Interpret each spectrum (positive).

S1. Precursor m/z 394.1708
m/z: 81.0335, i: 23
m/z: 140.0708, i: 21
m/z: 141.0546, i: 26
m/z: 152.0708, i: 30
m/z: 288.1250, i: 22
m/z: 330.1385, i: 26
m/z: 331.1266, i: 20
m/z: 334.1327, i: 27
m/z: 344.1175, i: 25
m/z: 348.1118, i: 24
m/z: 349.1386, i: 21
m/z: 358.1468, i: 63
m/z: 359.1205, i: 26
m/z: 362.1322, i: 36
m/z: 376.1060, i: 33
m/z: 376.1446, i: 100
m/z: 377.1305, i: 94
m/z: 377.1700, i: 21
By mass alone: 152.0708 C8H10NO2+, 140.0708 C7H10NO2+, 81.0335 C5H5O+. Elutes at 3.1 min.

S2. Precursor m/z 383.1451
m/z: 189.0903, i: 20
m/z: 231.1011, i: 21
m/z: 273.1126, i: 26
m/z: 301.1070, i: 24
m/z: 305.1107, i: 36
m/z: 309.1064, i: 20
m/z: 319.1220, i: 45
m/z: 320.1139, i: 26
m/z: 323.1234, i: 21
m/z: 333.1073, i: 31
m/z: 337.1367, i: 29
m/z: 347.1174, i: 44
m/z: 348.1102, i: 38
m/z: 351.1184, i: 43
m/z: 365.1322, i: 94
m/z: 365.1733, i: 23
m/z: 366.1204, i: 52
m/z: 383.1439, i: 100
Mass differences fit CH4O to 351.1184, C2H4O2 to 323.1234. Elutes at 3.1 min.

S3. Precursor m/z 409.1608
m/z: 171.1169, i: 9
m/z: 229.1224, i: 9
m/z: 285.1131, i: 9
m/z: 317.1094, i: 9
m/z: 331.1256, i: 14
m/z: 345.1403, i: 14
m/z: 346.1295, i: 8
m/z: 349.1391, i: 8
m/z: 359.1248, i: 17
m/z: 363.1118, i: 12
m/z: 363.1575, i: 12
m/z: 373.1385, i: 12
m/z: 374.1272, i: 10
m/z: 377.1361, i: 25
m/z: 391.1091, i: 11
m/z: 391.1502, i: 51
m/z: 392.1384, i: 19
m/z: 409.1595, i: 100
Best ion formula, uncertain: C19H25N2O8+. Another ion of the same compound would help confirm this. Elutes at 3.1 min.
Assigned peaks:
171.1169 C13H15+
229.1224 C15H17O2+
285.1131 C17H17O4+
317.1094 C13H19NO8+•
331.1256 C14H21NO8+•
345.1403 C15H23NO8+•
346.1295 C18H20NO6+
349.1391 C17H21N2O6+
359.1248 C18H19N2O6+
373.1385 C19H21N2O6+
377.1361 C18H21N2O7+
391.1502 C19H23N2O7+
409.1595 C19H25N2O8+ (precursor)

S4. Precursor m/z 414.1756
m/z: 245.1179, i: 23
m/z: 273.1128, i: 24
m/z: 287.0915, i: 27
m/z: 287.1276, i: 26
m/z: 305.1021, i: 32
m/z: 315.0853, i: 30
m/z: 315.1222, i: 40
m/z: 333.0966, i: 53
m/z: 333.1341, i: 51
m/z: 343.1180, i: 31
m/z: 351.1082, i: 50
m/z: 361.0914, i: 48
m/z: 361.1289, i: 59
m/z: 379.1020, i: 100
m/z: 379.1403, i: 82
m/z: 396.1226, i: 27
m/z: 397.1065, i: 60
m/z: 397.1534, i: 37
C19H28NO9+; most likely C19H24O9 as [M+NH4]+. No structure assigned. Elutes at 3.2 min.
Assigned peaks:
245.1179 C15H17O3+
273.1128 C16H17O4+
287.0915 C16H15O5+
287.1276 C17H19O4+
305.1021 C16H17O6+
315.0853 C17H15O6+
315.1222 C18H19O5+
333.0966 C17H17O7+
333.1341 C18H21O6+
343.1180 C19H19O6+
351.1082 C17H19O8+
361.1289 C19H21O7+
379.1403 C19H23O8+

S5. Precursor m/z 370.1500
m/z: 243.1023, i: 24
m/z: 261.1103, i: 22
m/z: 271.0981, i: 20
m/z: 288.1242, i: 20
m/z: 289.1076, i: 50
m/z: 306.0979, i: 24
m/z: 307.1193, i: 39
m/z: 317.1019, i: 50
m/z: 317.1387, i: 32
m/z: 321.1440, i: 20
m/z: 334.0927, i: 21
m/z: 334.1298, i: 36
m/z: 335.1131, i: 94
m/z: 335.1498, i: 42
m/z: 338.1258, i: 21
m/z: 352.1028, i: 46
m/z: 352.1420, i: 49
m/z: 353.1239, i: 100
Mass differences fit NH3 to 353.1239, H2O + NH3 to 335.1131, 2 H2O to 334.1298. Elutes at 3.2 min.

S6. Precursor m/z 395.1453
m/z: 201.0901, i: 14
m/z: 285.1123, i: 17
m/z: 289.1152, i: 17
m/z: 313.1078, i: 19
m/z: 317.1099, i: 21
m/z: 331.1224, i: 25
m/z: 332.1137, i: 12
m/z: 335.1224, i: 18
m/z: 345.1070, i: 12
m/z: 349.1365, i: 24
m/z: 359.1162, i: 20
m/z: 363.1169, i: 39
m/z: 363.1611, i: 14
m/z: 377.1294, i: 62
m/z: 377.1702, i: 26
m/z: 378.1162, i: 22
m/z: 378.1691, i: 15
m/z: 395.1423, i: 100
Unknown. Elutes at 3.2 min.

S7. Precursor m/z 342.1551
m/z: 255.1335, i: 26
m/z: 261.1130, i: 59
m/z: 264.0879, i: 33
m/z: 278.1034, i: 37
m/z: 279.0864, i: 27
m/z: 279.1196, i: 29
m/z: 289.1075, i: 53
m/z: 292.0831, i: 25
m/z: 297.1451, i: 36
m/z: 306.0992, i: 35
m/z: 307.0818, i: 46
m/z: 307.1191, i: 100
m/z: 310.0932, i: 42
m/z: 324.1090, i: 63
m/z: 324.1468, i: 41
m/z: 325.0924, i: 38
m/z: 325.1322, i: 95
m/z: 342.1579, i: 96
Mass differences fit H2O + NH3 to 307.1191. Elutes at 3.2 min.

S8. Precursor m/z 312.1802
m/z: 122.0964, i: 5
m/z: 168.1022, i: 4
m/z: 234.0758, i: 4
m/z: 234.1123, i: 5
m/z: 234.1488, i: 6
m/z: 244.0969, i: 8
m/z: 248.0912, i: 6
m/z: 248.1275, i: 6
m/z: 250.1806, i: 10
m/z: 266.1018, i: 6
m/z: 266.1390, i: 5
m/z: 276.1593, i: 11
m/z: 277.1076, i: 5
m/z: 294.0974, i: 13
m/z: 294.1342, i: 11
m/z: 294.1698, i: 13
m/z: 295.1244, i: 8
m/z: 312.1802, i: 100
Best ion formula, uncertain: C16H26NO5+. Elutes at 3.2 min.
Assigned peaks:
122.0964 C8H12N+
168.1022 C9H14NO2+
234.1123 C13H16NO3+
234.1488 C14H20NO2+
248.1275 C14H18NO3+
250.1806 C15H24NO2+
266.1390 C14H20NO4+
276.1593 C16H22NO3+
294.1698 C16H24NO4+
312.1802 C16H26NO5+ (precursor)

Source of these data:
Source given for the study: environmental samples
Acquired on: Q Exactive
Preparation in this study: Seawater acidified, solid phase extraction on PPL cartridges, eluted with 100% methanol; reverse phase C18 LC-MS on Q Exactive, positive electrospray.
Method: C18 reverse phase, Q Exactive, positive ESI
Extract: solid phase extraction (PPL), methanol
Material: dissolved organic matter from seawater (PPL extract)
Data set: Lab ETNP 2017 and 2018
Keywords: DOM, marine metabolomes
